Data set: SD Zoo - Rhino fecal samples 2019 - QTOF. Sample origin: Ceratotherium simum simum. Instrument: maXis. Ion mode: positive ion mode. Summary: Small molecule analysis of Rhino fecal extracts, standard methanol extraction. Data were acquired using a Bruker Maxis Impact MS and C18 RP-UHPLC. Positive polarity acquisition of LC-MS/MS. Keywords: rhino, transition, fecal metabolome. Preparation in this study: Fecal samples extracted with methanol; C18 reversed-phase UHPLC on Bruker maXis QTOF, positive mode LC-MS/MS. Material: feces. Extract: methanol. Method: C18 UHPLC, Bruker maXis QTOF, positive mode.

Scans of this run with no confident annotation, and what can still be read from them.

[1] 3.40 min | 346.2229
INTENSE [>40%]: [286.2015 [C15H28NO4+ (C2H4O2 lost)]]
MODERATE [10-40%]: [250.1803 [C15H24NO2+ (C2H8O4 lost)] / 346.2229 / 287.2050 / 344.2176 / 168.1380 [C10H18NO+ (C7H14O5 lost)]]
FAINT [<10%]: [151.1113 [C10H15O+ (C7H17NO5 lost)] / 100.0754 [C5H10NO+] / 240.1952 [C14H26NO2+ (C3H6O4 lost)] / 186.1487 [C10H20NO2+ (C7H12O4 lost)] / 101.0582 [C5H9O2+] / 154.1216 [C9H16NO+ (C8H16O5 lost)] / 133.1004 [C10H13+] / 112.0749 [C6H10NO+] / 312.1931 / 147.1162 [C11H15+ (C6H17NO6 lost)] / 172.1326 [C9H18NO2+ (C8H14O4 lost)] / 251.1838 / 222.1865 / 109.1010 / 138.0911 / 140.1074]
Interpretation: C17H32NO6+; most likely C17H31NO6 as [M+H]+. No structure assigned.

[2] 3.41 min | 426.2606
INTENSE [>40%]: [426.2605 [C21H36N3O6+ (precursor)] / 380.2565 [C20H34N3O4+ (CH2O2 lost)] / 110.0702 [C5H8N3+]]
MODERATE [10-40%]: [156.0767 [C6H10N3O2+] / 424.2707 / 381.2574]
FAINT [<10%]: [95.0594 [C5H7N2+] / 423.2532 / 107.0828 [C3H11N2O2+] / 148.0743 [C9H10NO+] / 101.0582 / 165.0528 / 382.2697 [C20H36N3O4+ (CO2 lost)] / 245.1121 [C10H17N2O5+ (C11H19NO lost)] / 164.0704 [C9H10NO2+] / 168.0987 [C4H14N3O4+] / 111.0755 / 209.0800 [C11H13O4+] / 130.0867 [C6H12NO2+] / 84.0796 [C5H10N+] / 280.1570 / 406.2555]
Interpretation: C21H36N3O6+; most likely C21H35N3O6 as [M+H]+. No structure assigned. A better scan would help confirm this.

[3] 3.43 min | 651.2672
INTENSE [>40%]: [321.1447 / 303.1354]
MODERATE [10-40%]: [322.1488 / 261.1233 [C14H17N2O3+]]
FAINT [<10%]: [304.1371 / 319.1298 / 320.1334 / 140.0691 / 589.2695 / 148.0744 / 323.1516 / 273.1229 / 287.1388 / 305.1427 / 449.1921 / 243.1143 / 275.1397]
Interpretation: Ion formula probably C33H39N4O10+.

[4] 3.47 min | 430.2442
INTENSE [>40%]: [216.1223 [C10H18NO4+]]
MODERATE [10-40%]: [159.0651 [C7H11O4+] / 123.1170 [C9H15+] / 430.2431 [C21H36NO8+ (precursor)] / 217.1278 / 102.0910 [C5H12NO+]]
FAINT [<10%]: [115.0376 [C5H7O3+] / 99.0441 [C5H7O2+] / 242.1404 [C12H20NO4+ (C9H16O4 lost)] / 84.0799 [C5H10N+ tetrahydropyridinium (piperidine type)] / 160.0701 / 81.0689 / 176.0938 / 130.0867 / 237.0917 / 410.2589 / 412.2653 / 324.1857 / 349.1928 / 243.1496 / 369.2265 / 428.2632]
Interpretation: [M+H]+ of C21H35NO8, probably COC(=O)CCC(=O)OCCN1C(C)(C)CC(OC(=O)CCC(=O)OC)CC1(C)C. Class: Carboxylic acids and derivatives.
Ranked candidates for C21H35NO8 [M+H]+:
  COC(=O)CCC(=O)OCCN1C(C)(C)CC(OC(=O)CCC(=O)OC)CC1(C)C (0.76)
  not listed (0.24)

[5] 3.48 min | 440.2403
INTENSE [>40%]: [394.2345 [C20H32N3O5+ (CH2O2 lost)] / 440.2403 [C21H34N3O7+ (precursor)] / 110.0707 [C5H8N3+]]
MODERATE [10-40%]: [395.2359 / 396.2495 [C20H34N3O5+ (CO2 lost)]]
FAINT [<10%]: [379.2251 [C20H31N2O5+ (CH3NO2 lost)] / 156.0762 [C6H10N3O2+] / 376.2231 [C20H30N3O4+ (CH2O2 + H2O lost)] / 95.0595 [C5H7N2+] / 438.2562 / 210.0879 [C9H12N3O3+] / 422.2300 [C21H32N3O6+ (H2O lost)] / 260.1661 [C16H22NO2+ (C5H12N2O5 lost)] / 324.1798 [C17H26NO5+ (C4H8N2O2 lost)] / 111.0750 / 306.1721 / 288.1590 / 423.2539 / 126.0912 / 278.1784 / 367.2224 / 111.0540]
Interpretation: C21H34N3O7+; most likely C21H33N3O7 as [M+H]+. No structure assigned.

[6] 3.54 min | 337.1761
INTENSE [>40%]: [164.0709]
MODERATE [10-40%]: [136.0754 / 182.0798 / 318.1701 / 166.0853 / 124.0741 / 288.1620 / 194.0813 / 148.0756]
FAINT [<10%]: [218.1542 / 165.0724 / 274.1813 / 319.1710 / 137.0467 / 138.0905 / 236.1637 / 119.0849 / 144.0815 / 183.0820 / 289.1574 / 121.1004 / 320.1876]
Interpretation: Ion formula probably C20H26NaO3+. This ion alone may not settle the call. Some main peaks are unassigned, so the spectrum may be mixed.

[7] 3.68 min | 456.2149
INTENSE [>40%]: [265.1182 [C13H17N2O4+ (C11H13NO2 lost)] / 192.1015 [C11H14NO2+]]
MODERATE [10-40%]: [313.1192 / 160.0971 [C7H14NO3+] / 164.1069 [C10H14NO+] / 289.1198 / 454.2574 / 456.2153 [C24H30N3O6+ (precursor)] / 218.1391 [C10H20NO4+] / 266.1220 / 408.2523 / 142.0858 [C7H12NO2+] / 291.1349 / 110.0713 [C5H8N3+] / 193.1060 / 333.1424 [C17H21N2O5+ (C7H9NO lost)]]
FAINT [<10%]: [319.1319 / 165.1117 / 267.1193 / 315.1360 / 130.0847 [C6H12NO2+] / 314.1194 [C21H16NO2+ (C3H14N2O4 lost)]]
Interpretation: Ion formula probably C24H30N3O6+.

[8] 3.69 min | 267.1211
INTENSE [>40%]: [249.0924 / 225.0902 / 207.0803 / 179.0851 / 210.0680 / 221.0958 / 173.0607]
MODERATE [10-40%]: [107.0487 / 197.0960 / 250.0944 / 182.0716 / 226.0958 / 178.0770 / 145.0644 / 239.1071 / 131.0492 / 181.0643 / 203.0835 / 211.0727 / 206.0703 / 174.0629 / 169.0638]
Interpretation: Probably not a sample metabolite as such: calcium adduct ion, CaC12H23N2S+.

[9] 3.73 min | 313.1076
INTENSE [>40%]: [267.1019 [C17H15O3+ (CH2O2 lost)] / 249.0916 [C17H13O2+ (CH2O2 + H2O lost)] / 225.0915 [C15H13O2+ (C3H4O3 lost)] / 221.0965 [C16H13O+ (C2H4O4 lost)]]
MODERATE [10-40%]: [295.0971 [C18H15O4+ (H2O lost)] / 207.0811 [C15H11O+ (C3H6O4 lost)] / 277.0874 [C18H13O3+ (2 H2O lost)] / 173.0598 [C11H9O2+ (C7H8O3 lost)] / 268.1057 / 210.0682 / 250.0950 / 107.0488 [C7H7O+] / 179.0855 [C14H11+ (C4H6O5 lost)] / 197.0967 [C14H13O+ (C4H4O4 lost)]]
FAINT [<10%]: [226.0942 / 145.0652 [C10H9O+ (C8H8O4 lost)] / 222.0998 / 193.1017 [C15H13+ (C3H4O5 lost)] / 239.1069 [C16H15O2+ (C2H2O3 lost)] / 253.0865 [C16H13O3+ (C2H4O2 lost)] / 231.0811 [C17H11O+ (CH6O4 lost)] / 203.0856 [C16H11+ (C2H6O5 lost)]]
Interpretation: C18H17O5+; most likely C18H16O5 as [M+H]+. No structure assigned.

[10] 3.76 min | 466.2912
INTENSE [>40%]: [156.0769 [C6H10N3O2+] / 466.2930 [C24H40N3O6+ (precursor)] / 110.0710 [C5H8N3+]]
MODERATE [10-40%]: [464.2814 / 144.1021 [C7H14NO2+] / 420.2850 [C23H38N3O4+ (CH2O2 lost)]]
FAINT [<10%]: [111.0739 / 448.2821 [C24H38N3O5+ (H2O lost)] / 157.0822 / 463.2873 / 125.0957 [C8H13O+] / 136.0633 / 449.2785 / 133.0657 [C9H9O+] / 418.2790 / 112.0854 / 145.1016 / 137.0966 / 239.1019 / 109.1047 / 348.2264 / 255.1074]
Interpretation: Ion formula probably C24H40N3O6+.

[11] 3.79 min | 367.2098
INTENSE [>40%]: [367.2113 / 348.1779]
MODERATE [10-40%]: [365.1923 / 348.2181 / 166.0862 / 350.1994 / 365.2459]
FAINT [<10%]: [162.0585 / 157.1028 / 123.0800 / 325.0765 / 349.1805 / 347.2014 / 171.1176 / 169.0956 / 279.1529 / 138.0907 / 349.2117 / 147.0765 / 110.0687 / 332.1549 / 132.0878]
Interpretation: Ion formula probably C18H32NaO6+. A better scan would help confirm this.

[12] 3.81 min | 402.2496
INTENSE [>40%]: [402.2502 [C20H36NO7+ (precursor)] / 342.2292 [C18H32NO5+ (C2H4O2 lost)] / 152.0703 [C8H10NO2+]]
MODERATE [10-40%]: [306.2090 [C18H28NO3+ (C2H8O4 lost)] / 112.0758 [C6H10NO+] / 348.2190 [C20H30NO4+ (3 H2O lost)] / 343.2326 / 188.0932 [C8H14NO4+] / 384.2423 / 324.2164 [C18H30NO4+ (C2H6O3 lost)] / 140.0704 [C7H10NO2+] / 101.0594 [C5H9O2+] / 100.0765 [C5H10NO+] / 366.2328]
FAINT [<10%]: [338.2346 [C19H32NO4+ (CH2O2 + H2O lost)] / 400.3089 / 367.2307 / 170.0807 [C8H12NO3+] / 189.1270 [C13H17O+] / 107.0851 [C8H11+] / 171.1164 [C13H15+] / 399.2706]
Interpretation: C20H36NO7+; most likely C20H35NO7 as [M+H]+. No structure assigned.

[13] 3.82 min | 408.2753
INTENSE [>40%]: [408.2753 [C23H38NO5+ (precursor)]]
MODERATE [10-40%]: [406.2597 / 392.2815]
FAINT [<10%]: [308.2215 [C18H30NO3+ (C5H8O2 lost)] / 288.1957 [C18H26NO2+ (C5H12O3 lost)] / 290.2148 / 236.1660 [C14H22NO2+ (C9H16O3 lost)] / 315.1022 / 121.0634 [C8H9O+] / 390.2675 [C23H36NO4+ (H2O lost)] / 306.2048 [C18H28NO3+ (C5H10O2 lost)] / 347.1775 / 159.1163 [C12H15+] / 93.0709 [C7H9+] / 209.1384 [C9H21O5+ (C14H17N lost)] / 194.1158 [C11H16NO2+] / 84.0807 [C5H10N+] / 176.0692 [C10H10NO2+] / 222.1509 [C13H20NO2+ (C10H18O3 lost)] / 137.0957 [C9H13O+] / 390.1801 / 230.0793]
Interpretation: Ion formula probably C23H38NO5+.
Ranked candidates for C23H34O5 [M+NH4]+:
  Mevastatin, CCC(C)C(=O)OC1CCC=C2C=CC(C)C(CCC3CC(O)CC(=O)O3)C21 (0.11)
  Gitoxigenin, CC12CCC(O)CC1CCC1C2CCC2(C)C(C3=CC(=O)OC3)C(O)CC12O (0.04)
  not listed (0.85)

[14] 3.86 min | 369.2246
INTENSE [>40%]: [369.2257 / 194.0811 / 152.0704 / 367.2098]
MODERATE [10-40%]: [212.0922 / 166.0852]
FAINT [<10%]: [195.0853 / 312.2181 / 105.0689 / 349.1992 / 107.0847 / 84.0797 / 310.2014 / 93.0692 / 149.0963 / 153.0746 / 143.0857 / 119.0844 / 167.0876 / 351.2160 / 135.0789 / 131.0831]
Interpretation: Ion formula probably C18H34NaO6+. A better scan would help confirm this.

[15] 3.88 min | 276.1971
INTENSE [>40%]: [176.1437 [C12H18N+ (C5H8O2 lost)] / 276.1965 [C17H26NO2+ (precursor)]]
MODERATE [10-40%]: [177.1467]
FAINT [<10%]: [132.0806 [C9H10N+ (C8H16O2 lost)] / 118.0655 [C8H8N+ (C9H18O2 lost)] / 101.0618 / 91.0537 [C7H7+ (C10H19NO2 lost)] / 225.0446 / 147.1066 / 83.0489 [C5H7O+ (C12H19NO lost)] / 133.0941 / 117.0689 [C9H9+ (C8H17NO2 lost)] / 146.0946 / 105.0719 / 207.0345 / 246.1531 / 81.0702 / 189.0196 / 164.0706 / 109.1003 / 143.0844 / 142.0780]
Interpretation: Ion formula C17H26NO2+; adduct and structure open. A better scan would help confirm this.

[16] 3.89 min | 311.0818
INTENSE [>40%]: [156.0766 [C6H10N3O2+ (C6H5NO2S lost)] / 108.0440 [C6H6NO+]]
MODERATE [10-40%]: [156.0111 [C6H6NO2S+ (C6H9N3O2 lost)] / 92.0490 [C6H6N+] / 311.0810 [C12H15N4O4S+ (precursor)] / 154.0610 [C6H8N3O2+ (C6H7NO2S lost)] / 245.1037 [C12H13N4O2+ (H2O2S lost)]]
FAINT [<10%]: [173.0583 / 218.0228 [C6H8N3O4S+ (C6H7N lost)] / 155.0682 / 157.0793 / 230.0801 / 141.0528 / 127.0501 [C5H7N2O2+ (C7H8N2O2S lost)] / 157.0488 / 109.0468 / 157.0140]
Interpretation: [M+H]+ of C12H14N4O4S, probably Sulfadimethoxine, COc1cc(NS(=O)(=O)c2ccc(N)cc2)nc(OC)n1. Class: Benzene and substituted derivatives.
Ranked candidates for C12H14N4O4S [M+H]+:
  Sulfadimethoxine, COc1cc(NS(=O)(=O)c2ccc(N)cc2)nc(OC)n1 (0.79)
  sulphamoprine, COc1cc(OC)nc(NS(=O)(=O)c2ccc(N)cc2)n1 (0.09)
  Sulfadoxine, COc1ncnc(NS(=O)(=O)c2ccc(N)cc2)c1OC (0.05)
  not listed (0.07)

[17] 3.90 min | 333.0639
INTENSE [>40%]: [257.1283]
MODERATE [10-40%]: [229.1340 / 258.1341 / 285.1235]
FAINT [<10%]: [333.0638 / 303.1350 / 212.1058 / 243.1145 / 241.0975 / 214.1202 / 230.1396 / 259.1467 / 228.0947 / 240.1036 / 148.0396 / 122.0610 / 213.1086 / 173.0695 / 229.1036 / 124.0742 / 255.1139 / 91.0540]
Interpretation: Ion formula C12H14N4NaO4S+; adduct and structure open. This ion alone may not settle the call. Some main peaks are unassigned, so the spectrum may be mixed.

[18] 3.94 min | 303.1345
INTENSE [>40%]: [257.1286 [C15H17N2O2+ (CH2O2 lost)] / 229.1322 [C14H17N2O+ (C2H2O3 lost)] / 243.1119 [C14H15N2O2+ (C2H4O2 lost)]]
MODERATE [10-40%]: [285.1235 [C16H17N2O3+ (H2O lost)] / 212.1061 [C14H14NO+ (C2H5NO3 lost)] / 229.0994 [C13H13N2O2+ (C3H6O2 lost)] / 228.0934 / 215.0807 [C12H11N2O2+ (C4H8O2 lost)] / 122.0598 [C7H8NO+ (C9H11NO3 lost)] / 213.1047 / 213.0687 / 95.0858 [C7H11+] / 255.1137 [C15H15N2O2+ (CH4O2 lost)] / 242.1040 / 215.1153 / 119.0857 [C9H11+ (C7H8N2O4 lost)] / 240.0941 / 109.1010 [C8H13+ (C8H6N2O4 lost)] / 149.0944 [C10H13O+ (C6H6N2O3 lost)] / 214.1117 / 105.0680 [C8H9+ (C8H10N2O4 lost)] / 186.1238]
Interpretation: C16H19N2O4+; most likely C16H18N2O4 as [M+H]+. No structure assigned.
Ranked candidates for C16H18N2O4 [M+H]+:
  C=CC1=C(C)C(=O)NC1=CC1=C(C)C(CCC(=O)O)C(=O)N1 (0.14)
  C=CC1=C(C)C(=CC2=C(C)C(CCC(=O)O)C(=O)N2)NC1=O (0.13)
  not listed (0.73)

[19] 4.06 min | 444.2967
INTENSE [>40%]: [160.0969 [C7H14NO3+]]
MODERATE [10-40%]: [142.0860 [C7H12NO2+] / 302.1959 [C15H28NO5+ (C8H14O2 lost)] / 188.1274 [C9H18NO3+] / 444.2934 [C23H42NO7+ (precursor)] / 372.2387 [C19H34NO6+ (C4H8O lost)] / 170.1188 [C9H16NO2+] / 426.2864 [C23H40NO6+ (H2O lost)] / 136.0620 [C4H10NO4+] / 101.0598 [C5H9O2+] / 442.2841 / 126.0912 [C7H12NO+] / 258.1700 [C13H24NO4+ (C10H18O3 lost)]]
FAINT [<10%]: [442.2624 / 100.0745 [C5H10NO+] / 195.1378 [C12H19O2+] / 161.0978 / 112.0762 [C6H10NO+] / 259.0869 / 441.2499 / 218.1385 [C10H20NO4+] / 147.1171 [C11H15+]]
Interpretation: Ion formula probably C23H42NO7+. A better scan would help confirm this.

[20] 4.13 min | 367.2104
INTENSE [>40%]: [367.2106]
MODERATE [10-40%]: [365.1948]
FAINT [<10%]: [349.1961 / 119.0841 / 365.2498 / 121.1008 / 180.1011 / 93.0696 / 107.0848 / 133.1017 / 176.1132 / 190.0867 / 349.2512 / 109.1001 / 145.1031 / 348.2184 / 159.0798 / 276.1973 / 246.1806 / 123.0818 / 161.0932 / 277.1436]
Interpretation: Ion formula probably C18H32NaO6+. A better scan would help confirm this.

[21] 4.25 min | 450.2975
INTENSE [>40%]: [450.2982 [C24H40N3O5+ (precursor)]]
MODERATE [10-40%]: [404.2926 [C23H38N3O3+ (CH2O2 lost)] / 110.0713 [C5H8N3+] / 156.0766 [C6H10N3O2+] / 405.2890]
FAINT [<10%]: [136.0612 [C4H10NO4+] / 406.2987 / 137.0627 / 448.2805 / 95.0587 [C5H7N2+] / 135.1153 [C10H15+] / 447.2583 / 119.0854 [C9H11+] / 112.0867 [C5H10N3+] / 144.0995 / 83.0615 [C4H7N2+] / 133.0652 [C9H9O+] / 149.0957 [C10H13O+] / 139.0482 [C6H7N2O2+] / 407.3134 / 109.0667 / 143.0888]
Interpretation: C24H40N3O5+; most likely C24H39N3O5 as [M+H]+. No structure assigned. Class: Carboxylic acids and derivatives.

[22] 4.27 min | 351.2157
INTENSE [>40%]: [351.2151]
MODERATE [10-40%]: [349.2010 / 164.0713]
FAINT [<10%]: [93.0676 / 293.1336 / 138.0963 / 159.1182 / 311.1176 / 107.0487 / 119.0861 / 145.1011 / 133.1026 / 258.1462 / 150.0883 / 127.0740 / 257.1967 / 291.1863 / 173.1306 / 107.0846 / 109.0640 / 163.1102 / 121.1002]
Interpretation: Ion formula probably C20H31O5+.
